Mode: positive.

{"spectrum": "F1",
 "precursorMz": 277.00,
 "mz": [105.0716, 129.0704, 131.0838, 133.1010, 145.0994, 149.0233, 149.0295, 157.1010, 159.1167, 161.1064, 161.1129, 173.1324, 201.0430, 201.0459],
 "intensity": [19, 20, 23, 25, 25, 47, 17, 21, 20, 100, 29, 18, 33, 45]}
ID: Unknown. Retention 12.3 min.

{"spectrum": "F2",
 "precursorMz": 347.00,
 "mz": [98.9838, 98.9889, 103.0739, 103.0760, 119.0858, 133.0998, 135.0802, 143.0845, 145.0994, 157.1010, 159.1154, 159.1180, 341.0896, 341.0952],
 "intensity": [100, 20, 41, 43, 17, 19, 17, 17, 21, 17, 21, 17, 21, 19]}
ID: By mass alone: 119.0858 C9H11+. Retention 12.3 min.

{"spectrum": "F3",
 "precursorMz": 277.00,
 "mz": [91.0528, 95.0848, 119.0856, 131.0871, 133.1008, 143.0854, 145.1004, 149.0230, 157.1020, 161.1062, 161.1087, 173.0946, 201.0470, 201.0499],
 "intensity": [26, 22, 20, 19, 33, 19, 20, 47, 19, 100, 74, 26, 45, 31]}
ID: By mass alone: 149.0230 C8H5O3+. Possible markers: 149.0230 (phthalate). Retention 12.3 min.

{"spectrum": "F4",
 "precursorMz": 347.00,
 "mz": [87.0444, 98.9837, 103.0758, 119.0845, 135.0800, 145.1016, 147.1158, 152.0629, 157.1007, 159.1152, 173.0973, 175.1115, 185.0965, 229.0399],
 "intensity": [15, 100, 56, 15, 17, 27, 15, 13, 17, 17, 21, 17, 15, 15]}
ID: By mass alone: 103.0758 C5H11O2+, 87.0444 C4H7O2+. Retention 12.3 min.

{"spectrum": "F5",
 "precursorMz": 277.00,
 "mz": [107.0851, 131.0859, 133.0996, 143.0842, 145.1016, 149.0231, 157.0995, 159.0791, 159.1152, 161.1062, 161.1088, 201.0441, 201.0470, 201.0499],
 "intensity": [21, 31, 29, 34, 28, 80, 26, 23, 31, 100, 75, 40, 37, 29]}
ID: By mass alone: 149.0231 C8H5O3+. Possible markers: 149.0231 (phthalate). Retention 12.3 min.

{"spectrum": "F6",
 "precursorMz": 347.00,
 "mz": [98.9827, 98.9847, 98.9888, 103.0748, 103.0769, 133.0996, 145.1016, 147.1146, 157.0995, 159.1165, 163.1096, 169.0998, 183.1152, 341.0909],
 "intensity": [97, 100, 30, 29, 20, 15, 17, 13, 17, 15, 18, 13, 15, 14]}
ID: Not annotated. Retention 12.3 min.

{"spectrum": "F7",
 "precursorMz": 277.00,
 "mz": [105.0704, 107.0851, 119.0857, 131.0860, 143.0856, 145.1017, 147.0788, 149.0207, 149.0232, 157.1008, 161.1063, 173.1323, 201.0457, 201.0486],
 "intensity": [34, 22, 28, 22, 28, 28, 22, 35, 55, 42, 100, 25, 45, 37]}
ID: By mass alone: 149.0232 C8H5O3+. Possible markers: 149.0232 (phthalate). Retention 12.3 min.

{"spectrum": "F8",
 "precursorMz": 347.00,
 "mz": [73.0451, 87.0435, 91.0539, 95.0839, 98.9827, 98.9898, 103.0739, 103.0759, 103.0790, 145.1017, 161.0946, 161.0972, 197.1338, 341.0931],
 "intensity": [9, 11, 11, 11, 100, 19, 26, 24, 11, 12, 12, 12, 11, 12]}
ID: By mass alone: 91.0539 C7H7+. Retention 12.3 min.

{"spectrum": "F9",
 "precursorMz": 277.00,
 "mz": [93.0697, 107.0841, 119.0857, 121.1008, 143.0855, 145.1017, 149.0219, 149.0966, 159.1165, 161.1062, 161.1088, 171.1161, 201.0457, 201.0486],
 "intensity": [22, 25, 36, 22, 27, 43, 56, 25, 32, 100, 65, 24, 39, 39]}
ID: By mass alone: 93.0697 C7H9+. Retention 12.4 min.

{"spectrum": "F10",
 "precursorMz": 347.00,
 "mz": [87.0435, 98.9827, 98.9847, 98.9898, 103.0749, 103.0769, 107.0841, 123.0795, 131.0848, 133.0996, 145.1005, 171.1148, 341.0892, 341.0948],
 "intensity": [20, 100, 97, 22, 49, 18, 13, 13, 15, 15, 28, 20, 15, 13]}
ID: No annotation. Retention 12.4 min.

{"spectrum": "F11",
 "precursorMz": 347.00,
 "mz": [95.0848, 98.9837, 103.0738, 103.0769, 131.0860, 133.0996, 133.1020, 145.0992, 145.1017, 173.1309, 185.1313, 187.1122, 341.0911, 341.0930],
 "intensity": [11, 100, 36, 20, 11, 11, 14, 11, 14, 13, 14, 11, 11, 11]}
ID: By mass alone: 131.0860 C10H11+. Retention 12.4 min.

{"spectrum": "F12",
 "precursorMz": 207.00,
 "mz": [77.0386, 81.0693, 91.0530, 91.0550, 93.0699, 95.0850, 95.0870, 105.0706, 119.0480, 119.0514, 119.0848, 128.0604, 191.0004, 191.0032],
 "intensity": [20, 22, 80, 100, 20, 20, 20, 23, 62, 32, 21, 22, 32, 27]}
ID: Not annotated. Retention 12.4 min.

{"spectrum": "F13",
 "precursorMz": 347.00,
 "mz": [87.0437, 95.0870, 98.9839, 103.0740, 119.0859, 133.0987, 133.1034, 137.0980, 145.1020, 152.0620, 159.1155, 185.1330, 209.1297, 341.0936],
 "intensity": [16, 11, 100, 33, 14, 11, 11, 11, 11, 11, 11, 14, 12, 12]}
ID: By mass alone: 119.0859 C9H11+, 87.0437 C4H7O2+. Retention 12.4 min.

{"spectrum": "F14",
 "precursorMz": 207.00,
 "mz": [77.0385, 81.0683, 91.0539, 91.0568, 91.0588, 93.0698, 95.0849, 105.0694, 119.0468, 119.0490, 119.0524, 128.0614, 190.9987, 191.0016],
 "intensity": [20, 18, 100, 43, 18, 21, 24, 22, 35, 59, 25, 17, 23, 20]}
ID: Not annotated. Retention 12.4 min.

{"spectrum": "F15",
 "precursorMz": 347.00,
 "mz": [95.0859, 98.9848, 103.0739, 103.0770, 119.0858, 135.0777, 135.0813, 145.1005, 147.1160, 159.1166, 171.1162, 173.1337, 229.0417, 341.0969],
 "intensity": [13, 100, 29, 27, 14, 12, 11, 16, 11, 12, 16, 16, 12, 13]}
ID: By mass alone: 119.0858 C9H11+, 95.0859 C7H11+. Retention 12.4 min.

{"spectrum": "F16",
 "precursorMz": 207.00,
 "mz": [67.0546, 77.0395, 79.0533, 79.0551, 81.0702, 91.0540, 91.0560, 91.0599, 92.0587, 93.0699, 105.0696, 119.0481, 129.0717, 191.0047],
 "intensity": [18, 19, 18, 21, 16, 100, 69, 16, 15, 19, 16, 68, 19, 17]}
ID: No annotation. Retention 12.4 min.

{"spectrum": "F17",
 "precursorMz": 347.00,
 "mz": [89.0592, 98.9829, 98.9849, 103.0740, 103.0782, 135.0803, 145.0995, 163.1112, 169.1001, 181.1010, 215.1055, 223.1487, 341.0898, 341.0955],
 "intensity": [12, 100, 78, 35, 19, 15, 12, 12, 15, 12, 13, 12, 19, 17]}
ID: No confident match or formula. Retention 12.4 min.

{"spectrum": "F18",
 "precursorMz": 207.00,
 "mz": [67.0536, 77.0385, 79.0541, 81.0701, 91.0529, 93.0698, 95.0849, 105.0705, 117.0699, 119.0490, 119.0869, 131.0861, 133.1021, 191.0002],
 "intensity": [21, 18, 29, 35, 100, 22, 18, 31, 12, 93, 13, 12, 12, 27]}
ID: Unknown. Retention 12.4 min.

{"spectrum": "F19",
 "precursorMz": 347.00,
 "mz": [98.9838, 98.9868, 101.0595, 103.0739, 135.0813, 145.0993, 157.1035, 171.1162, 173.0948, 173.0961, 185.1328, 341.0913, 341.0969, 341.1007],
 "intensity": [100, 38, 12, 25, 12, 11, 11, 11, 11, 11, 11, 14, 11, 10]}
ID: By mass alone: 101.0595 C5H9O2+. Retention 12.4 min.

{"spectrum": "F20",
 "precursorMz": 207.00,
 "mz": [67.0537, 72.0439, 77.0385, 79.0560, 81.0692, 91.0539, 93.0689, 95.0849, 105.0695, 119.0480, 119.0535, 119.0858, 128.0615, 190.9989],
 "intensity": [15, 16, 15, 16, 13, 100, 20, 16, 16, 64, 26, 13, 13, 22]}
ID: Unknown. Retention 12.4 min.

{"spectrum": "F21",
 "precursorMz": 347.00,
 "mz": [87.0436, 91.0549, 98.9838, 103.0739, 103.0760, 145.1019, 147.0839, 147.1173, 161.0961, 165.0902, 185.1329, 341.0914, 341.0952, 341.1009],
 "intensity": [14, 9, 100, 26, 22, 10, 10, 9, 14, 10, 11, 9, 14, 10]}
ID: Unassigned. Retention 12.4 min.

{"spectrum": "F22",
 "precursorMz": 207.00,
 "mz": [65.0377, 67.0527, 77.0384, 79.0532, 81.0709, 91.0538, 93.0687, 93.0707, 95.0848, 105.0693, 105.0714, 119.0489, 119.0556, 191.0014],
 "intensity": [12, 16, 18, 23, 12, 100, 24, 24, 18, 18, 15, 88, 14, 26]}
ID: No confident match or formula. Retention 12.4 min.

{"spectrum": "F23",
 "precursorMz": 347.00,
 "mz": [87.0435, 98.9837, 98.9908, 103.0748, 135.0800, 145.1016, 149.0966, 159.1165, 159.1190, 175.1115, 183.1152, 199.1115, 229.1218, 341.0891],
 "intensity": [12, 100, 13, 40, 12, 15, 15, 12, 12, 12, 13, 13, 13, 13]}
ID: No confident match or formula. Retention 12.4 min.

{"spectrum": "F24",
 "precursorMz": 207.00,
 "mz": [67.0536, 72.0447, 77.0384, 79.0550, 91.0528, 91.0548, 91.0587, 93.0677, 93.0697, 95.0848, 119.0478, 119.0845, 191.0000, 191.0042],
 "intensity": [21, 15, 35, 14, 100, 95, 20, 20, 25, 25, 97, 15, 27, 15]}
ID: Unknown. Retention 12.4 min.

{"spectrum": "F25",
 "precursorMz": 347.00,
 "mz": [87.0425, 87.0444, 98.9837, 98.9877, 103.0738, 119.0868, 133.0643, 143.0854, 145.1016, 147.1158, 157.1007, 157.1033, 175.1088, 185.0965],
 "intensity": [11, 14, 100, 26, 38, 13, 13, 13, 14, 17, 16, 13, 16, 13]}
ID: By mass alone: 143.0854 C11H11+, 87.0444 C4H7O2+. Retention 12.4 min.

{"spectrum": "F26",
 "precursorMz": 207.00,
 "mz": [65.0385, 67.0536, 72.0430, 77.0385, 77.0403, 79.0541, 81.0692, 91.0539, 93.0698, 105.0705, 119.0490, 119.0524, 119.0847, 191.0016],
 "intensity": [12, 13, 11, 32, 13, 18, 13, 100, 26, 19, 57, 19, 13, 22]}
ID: No confident match or formula. Retention 12.4 min.

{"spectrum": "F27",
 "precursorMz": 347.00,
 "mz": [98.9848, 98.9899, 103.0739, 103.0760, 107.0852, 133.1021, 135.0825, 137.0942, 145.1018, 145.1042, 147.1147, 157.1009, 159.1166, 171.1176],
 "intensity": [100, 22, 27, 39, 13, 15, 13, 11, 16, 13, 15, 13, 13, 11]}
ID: By mass alone: 107.0852 C8H11+. Retention 12.4 min.

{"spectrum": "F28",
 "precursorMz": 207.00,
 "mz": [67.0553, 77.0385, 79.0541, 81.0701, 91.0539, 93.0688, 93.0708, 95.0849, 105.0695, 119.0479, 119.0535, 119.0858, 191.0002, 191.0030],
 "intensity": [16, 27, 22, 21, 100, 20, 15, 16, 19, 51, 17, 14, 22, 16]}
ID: Unassigned. Retention 12.4 min.

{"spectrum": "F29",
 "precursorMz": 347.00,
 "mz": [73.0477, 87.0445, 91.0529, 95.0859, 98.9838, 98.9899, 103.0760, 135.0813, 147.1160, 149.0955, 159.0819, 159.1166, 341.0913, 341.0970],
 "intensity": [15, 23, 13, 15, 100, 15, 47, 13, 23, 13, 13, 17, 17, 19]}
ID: By mass alone: 95.0859 C7H11+, 87.0445 C4H7O2+. Retention 12.4 min.

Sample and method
Study organism: Water
Material: drinking water passive sampler extract
Method: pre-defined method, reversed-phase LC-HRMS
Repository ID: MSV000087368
